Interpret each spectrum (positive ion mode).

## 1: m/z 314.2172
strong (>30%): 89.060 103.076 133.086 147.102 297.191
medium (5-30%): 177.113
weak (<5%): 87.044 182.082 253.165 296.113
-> [M+NH4]+ of C13H28O7, probably hexaethylene glycol monomethyl ether, COCCOCCOCCOCCOCCOCCO. Likely class: Organooxygen compounds. Confidence 0.80. tR 220 s.
Assigned peaks: 297.191: C13H29O7+ (NH3 lost); 253.165: C11H25O6+ (C2H7NO lost); 147.102: C7H15O3+; 133.086: C6H13O3+; 103.076: C5H11O2+; 89.060: C4H9O2+
Chance of each structure for C13H28O7 [M+NH4]+: hexaethylene glycol monomethyl ether, COCCOCCOCCOCCOCCOCCO, p=0.80; something else, p=0.20

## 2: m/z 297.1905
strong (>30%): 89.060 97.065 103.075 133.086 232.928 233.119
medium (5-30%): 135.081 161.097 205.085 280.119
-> Tentative formulas, best first: C13H29O7+, score 0.25. By mass alone: 133.086 C6H13O3+, 103.075 C5H11O2+, 97.065 C6H9O+, 89.060 C4H9O2+. Commonly read as 133.086 (polyethylene glycol unit), 89.060 (polyethylene glycol unit), though other structures fit. tR 220 s.

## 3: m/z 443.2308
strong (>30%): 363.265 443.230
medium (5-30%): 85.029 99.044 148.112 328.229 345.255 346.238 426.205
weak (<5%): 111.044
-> Ion formula probably C21H36N2O6P+. Confidence 0.57. tR 223 s.
Assigned peaks: 443.230: C21H36N2O6P+ precursor; 426.205: C21H33NO6P+ (NH3 lost); 363.265: C21H35N2O3+ (HPO3 lost); 346.238: C21H32NO3+ (H4NO3P lost); 345.255: C21H33N2O2+ (H3PO4 lost); 148.112: C10H14N+; 111.044: C6H7O2+; 99.044: C5H7O2+; 85.029: C4H5O2+

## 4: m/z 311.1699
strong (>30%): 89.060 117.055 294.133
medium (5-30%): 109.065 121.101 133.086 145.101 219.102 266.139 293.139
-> Ion C13H27O8+, likely [M+H]+ of C13H26O8; structure open. Confidence 0.87. tR 227 s.
Assigned peaks: 145.101: C11H13+; 133.086: C6H13O3+; 121.101: C9H13+; 117.055: C5H9O3+; 109.065: C7H9O+; 89.060: C4H9O2+
Chance of each structure for C13H26O8 [M+H]+: COC(=O)COCCOCCOCCOCCOCCO, p=0.14; something else, p=0.86

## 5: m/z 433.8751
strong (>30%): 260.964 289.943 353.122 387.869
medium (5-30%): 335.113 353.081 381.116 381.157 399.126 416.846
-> Neutral losses: CH2O2 to 387.869. tR 227 s.

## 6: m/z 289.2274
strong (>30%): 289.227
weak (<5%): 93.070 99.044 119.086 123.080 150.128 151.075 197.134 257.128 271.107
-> By mass alone: 150.128 C10H16N+, 119.086 C9H11+, 93.070 C7H9+. tR 233 s.

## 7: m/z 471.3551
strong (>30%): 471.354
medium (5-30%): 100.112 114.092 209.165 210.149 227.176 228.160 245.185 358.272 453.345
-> Tentative formulas, best first: C24H47N4O5+, score 0.71; C22H52N2O6P+, score 0.23. If right, neutral C24H46N4O5, [M+H]+. Assuming C24H47N4O5+: main product ions: 453.345 C24H45N4O4+, 228.160 C12H22NO3+, 227.176 C12H23N2O2+, 210.149 C12H20NO2+, 209.165 C12H21N2O+, 114.092 C6H12NO+, 100.112 C6H14N+. Neutral losses: H2O to 453.345. tR 236 s.

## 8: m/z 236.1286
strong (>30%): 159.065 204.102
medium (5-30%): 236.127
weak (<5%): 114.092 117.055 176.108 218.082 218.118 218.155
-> Ion formula probably C13H18NO3+. The call may need more than this one scan. tR 237 s.

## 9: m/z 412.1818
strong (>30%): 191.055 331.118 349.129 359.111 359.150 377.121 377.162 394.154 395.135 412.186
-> Unknown. tR 238 s.

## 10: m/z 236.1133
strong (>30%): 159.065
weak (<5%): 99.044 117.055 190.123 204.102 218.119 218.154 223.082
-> [M+NH4]+ of C9H14O6, probably triacetin, CC(=O)OCC(COC(C)=O)OC(C)=O. Confidence 0.81. tR 239 s.
Assigned peaks: 159.065: C7H11O4+ (C2H7NO2 lost)
Chance of each structure for C9H14O6 [M+NH4]+: triacetin, CC(=O)OCC(COC(C)=O)OC(C)=O, p=0.81; 1,1-diacetyloxypropan-2-yl acetate, CC(=O)OC(C)C(OC(C)=O)OC(C)=O, p=0.04; something else, p=0.15

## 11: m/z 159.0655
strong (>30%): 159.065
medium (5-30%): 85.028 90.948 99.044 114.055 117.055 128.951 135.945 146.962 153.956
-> Ion formula C7H11O4+; adduct and structure open. Possibly formed in the source. tR 241 s.

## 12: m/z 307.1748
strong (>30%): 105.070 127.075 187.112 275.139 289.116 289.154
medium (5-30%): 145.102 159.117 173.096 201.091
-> By mass alone: 159.117 C12H15+, 145.102 C11H13+, 127.075 C7H11O2+, 105.070 C8H9+. tR 242 s.

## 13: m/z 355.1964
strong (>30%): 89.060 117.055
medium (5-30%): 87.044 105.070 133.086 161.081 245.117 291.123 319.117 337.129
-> [M+H]+ of C15H30O9; a weak lead is COC(=O)COCCOCCOCCOCCOCCOCCO or something close to it. Confidence 0.51. tR 245 s.
Assigned peaks: 161.081: C7H13O4+; 133.086: C6H13O3+; 117.055: C5H9O3+; 105.070: C8H9+; 89.060: C4H9O2+; 87.044: C4H7O2+
Chance of each structure for C15H30O9 [M+H]+: COC(=O)COCCOCCOCCOCCOCCOCCO, p=0.27; something else, p=0.73

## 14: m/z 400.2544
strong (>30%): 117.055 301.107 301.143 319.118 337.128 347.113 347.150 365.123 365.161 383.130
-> Ion C17H38NO9+, likely [M+NH4]+ of C17H34O9; structure open. Much of the strong signal is not assigned to this ion. tR 246 s.

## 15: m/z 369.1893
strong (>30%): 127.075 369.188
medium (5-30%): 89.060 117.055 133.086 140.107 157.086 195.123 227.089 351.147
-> By mass alone: 157.086 C8H13O3+, 140.107 C8H14NO+, 133.086 C6H13O3+, 127.075 C7H11O2+, 117.055 C5H9O3+, 89.060 C4H9O2+. Commonly read as 133.086 (polyethylene glycol unit), 89.060 (polyethylene glycol unit), though other structures fit. tR 251 s.

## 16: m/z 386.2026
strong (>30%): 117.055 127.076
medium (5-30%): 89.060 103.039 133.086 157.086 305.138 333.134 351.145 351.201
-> Ion formula probably C15H32NO10+. Confidence 0.64. tR 253 s.
Assigned peaks: 157.086: C8H13O3+; 133.086: C6H13O3+; 127.076: C7H11O2+; 117.055: C5H9O3+; 103.039: C4H7O3+; 89.060: C4H9O2+

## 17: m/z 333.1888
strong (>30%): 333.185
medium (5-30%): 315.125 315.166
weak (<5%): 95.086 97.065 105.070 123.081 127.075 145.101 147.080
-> By mass alone: 145.101 C11H13+, 127.075 C7H11O2+, 123.081 C8H11O+, 105.070 C8H9+, 97.065 C6H9O+, 95.086 C7H11+. tR 253 s.

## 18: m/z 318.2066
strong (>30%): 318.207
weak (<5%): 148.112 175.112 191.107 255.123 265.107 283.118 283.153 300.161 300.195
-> Ion formula probably C19H28NO3+. Confidence 0.85. tR 254 s.
Assigned peaks: 318.207: C19H28NO3+ precursor; 300.195: C19H26NO2+ (H2O lost); 191.107: C12H15O2+; 175.112: C12H15O+; 148.112: C10H14N+

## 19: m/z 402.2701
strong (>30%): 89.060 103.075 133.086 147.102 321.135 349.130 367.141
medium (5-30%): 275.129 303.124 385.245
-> [M+NH4]+ of C17H36O9; a weak lead is COCCOCCOCCOCCOCCOCCOCCOCCO or something close to it. Confidence 0.51. tR 255 s.
Assigned peaks: 385.245: C17H37O9+ (NH3 lost); 147.102: C7H15O3+; 133.086: C6H13O3+; 103.075: C5H11O2+; 89.060: C4H9O2+
Chance of each structure for C17H36O9 [M+NH4]+: COCCOCCOCCOCCOCCOCCOCCOCCO, p=0.35; 2,3-bis[2-[2-(2-methoxyethoxy)ethoxy]ethoxy]propan-1-ol, COCCOCCOCCOCC(CO)OCCOCCOCCOC, p=0.03; something else, p=0.62

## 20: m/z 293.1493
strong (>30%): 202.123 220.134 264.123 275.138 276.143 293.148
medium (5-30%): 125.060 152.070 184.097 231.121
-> Neutral losses: H2O to 275.138. By mass alone: 125.060 C7H9O2+. tR 256 s.

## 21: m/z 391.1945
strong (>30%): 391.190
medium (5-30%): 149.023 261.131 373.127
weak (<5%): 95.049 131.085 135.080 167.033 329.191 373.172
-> By mass alone: 95.049 C6H7O+. tR 258 s.

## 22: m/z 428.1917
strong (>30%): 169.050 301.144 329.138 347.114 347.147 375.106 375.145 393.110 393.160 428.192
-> Ion C20H30NO9+, likely [M+NH4]+ of C20H26O9; structure open. Confidence 0.96. tR 258 s.
Assigned peaks: 428.192: C20H30NO9+ precursor; 375.145: C20H23O7+ (2 H2O + NH3 lost); 347.114: C18H19O7+ (C2H11NO2 lost); 329.138: C19H21O5+ (CH9NO4 lost); 301.144: C18H21O4+; 169.050: C8H9O4+

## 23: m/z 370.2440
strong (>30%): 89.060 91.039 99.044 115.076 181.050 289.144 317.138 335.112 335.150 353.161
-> Ion C16H36NO8+, likely [M+NH4]+ of C16H32O8; structure open. Much of the strong signal is not assigned to this ion. tR 261 s.

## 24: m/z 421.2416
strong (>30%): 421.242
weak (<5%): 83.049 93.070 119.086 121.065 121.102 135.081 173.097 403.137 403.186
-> Ion C18H38NaO9+, likely [M+Na]+ of C18H38O9; structure open. This ion alone may not settle the call. Confidence 0.93. tR 263 s.
Assigned peaks: 421.242: C18H38NaO9+ precursor; 173.097: C12H13O+; 135.081: C9H11O+; 121.102: C9H13+; 121.065: C8H9O+; 119.086: C9H11+; 93.070: C7H9+; 83.049: C5H7O+

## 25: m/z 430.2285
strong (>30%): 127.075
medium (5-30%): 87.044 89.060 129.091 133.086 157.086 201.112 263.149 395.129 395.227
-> [M+NH4]+ of C17H32O11; a weak lead is COC(=O)COCCOCCOCCOCCOCCOCCOCC(=O)O or something close to it. Likely class: Carboxylic acids and derivatives. A better scan would help confirm this. Confidence 0.51. tR 269 s.
Assigned peaks: 263.149: C12H23O6+; 201.112: C10H17O4+; 157.086: C8H13O3+; 133.086: C6H13O3+; 129.091: C7H13O2+; 127.075: C7H11O2+; 89.060: C4H9O2+; 87.044: C4H7O2+
Chance of each structure for C17H32O11 [M+NH4]+: COC(=O)COCCOCCOCCOCCOCCOCCOCC(=O)O, p=0.39; something else, p=0.61

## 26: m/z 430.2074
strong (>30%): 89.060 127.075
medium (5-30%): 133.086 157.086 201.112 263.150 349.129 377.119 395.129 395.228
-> Ion formula probably C20H32NO9+. The call may need more than this one scan. Confidence 0.58. tR 271 s.
Assigned peaks: 349.129: C18H21O7+ (C2H11NO2 lost); 263.150: C12H23O6+; 201.112: C10H17O4+; 157.086: C8H13O3+; 133.086: C6H13O3+; 127.075: C7H11O2+; 89.060: C4H9O2+

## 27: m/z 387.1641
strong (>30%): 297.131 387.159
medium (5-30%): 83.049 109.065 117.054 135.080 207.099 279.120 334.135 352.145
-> By mass alone: 117.054 C5H9O3+, 83.049 C5H7O+. tR 271 s.

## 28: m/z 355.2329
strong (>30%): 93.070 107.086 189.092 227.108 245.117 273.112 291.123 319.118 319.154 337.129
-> Ion formula probably C16H35O8+. A better scan would help confirm this. tR 271 s.

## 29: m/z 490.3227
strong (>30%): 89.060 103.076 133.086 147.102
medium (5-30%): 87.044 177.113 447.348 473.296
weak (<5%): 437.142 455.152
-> [M+NH4]+ of C21H44O11, probably COCCOCCOCCOCCOCCOCCOCCOCCOCCOCCO. Likely class: Organooxygen compounds. Confidence 0.75. tR 278 s.
Assigned peaks: 473.296: C21H45O11+ (NH3 lost); 177.113: C8H17O4+; 147.102: C7H15O3+; 133.086: C6H13O3+; 103.076: C5H11O2+; 89.060: C4H9O2+; 87.044: C4H7O2+
Chance of each structure for C21H44O11 [M+NH4]+: COCCOCCOCCOCCOCCOCCOCCOCCOCCOCCO, p=0.75; something else, p=0.25

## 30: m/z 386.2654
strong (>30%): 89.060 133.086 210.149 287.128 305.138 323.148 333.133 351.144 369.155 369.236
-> Ion formula probably C19H36N3O5+. A better scan would help confirm this. Much of the strong signal is not assigned to this ion. tR 287 s.

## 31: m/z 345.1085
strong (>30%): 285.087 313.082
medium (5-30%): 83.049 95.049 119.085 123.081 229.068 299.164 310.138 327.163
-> Ion C17H17N2O6+, likely [M+H]+ of C17H16N2O6; structure open. Confidence 0.84. tR 288 s.
Assigned peaks: 313.082: C16H13N2O5+ (CH4O lost); 285.087: C15H13N2O4+ (C2H4O2 lost); 123.081: C8H11O+; 119.085: C9H11+; 95.049: C6H7O+; 83.049: C5H7O+

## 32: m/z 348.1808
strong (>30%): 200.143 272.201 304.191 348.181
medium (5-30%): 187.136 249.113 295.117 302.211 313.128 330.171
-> Ion formula probably C19H26NO5+. A better scan would help confirm this. Confidence 0.70. tR 289 s.
Assigned peaks: 348.181: C19H26NO5+ precursor; 330.171: C19H24NO4+ (H2O lost); 304.191: C18H26NO3+ (CO2 lost); 249.113: C14H17O4+ (C5H9NO lost); 200.143: C14H18N+; 187.136: C13H17N+•

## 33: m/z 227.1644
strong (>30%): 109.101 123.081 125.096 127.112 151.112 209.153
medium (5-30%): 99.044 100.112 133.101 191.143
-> Ion C13H23O3+, likely [M+H]+ of C13H22O3; structure open. Confidence 0.90. tR 291 s.
Assigned peaks: 191.143: C13H19O+ (2 H2O lost); 151.112: C10H15O+ (C3H8O2 lost); 133.101: C10H13+ (C3H10O3 lost); 127.112: C8H15O+; 125.096: C8H13O+; 123.081: C8H11O+; 109.101: C8H13+; 99.044: C5H7O2+
Chance of each structure for C13H22O3 [M+H]+: 6,6-dimethyl-2,5,10-undecanetrione, CC(=O)CCCC(C)(C)C(=O)CCC(C)=O, p=0.19; something else, p=0.81

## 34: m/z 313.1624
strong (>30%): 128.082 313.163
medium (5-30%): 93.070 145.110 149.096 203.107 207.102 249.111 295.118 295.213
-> Ion formula probably C14H26NaO6+. The call may need more than this one scan. Confidence 0.67. tR 292 s.
Assigned peaks: 313.163: C14H26NaO6+ precursor; 207.102: C12H15O3+; 203.107: C13H15O2+; 149.096: C10H13O+; 93.070: C7H9+

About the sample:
Source given for the study: Coral reef
Setting: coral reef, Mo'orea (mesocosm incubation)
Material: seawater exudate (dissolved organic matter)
Study: IIN - Coral Reef Metabolites Moorea
Repository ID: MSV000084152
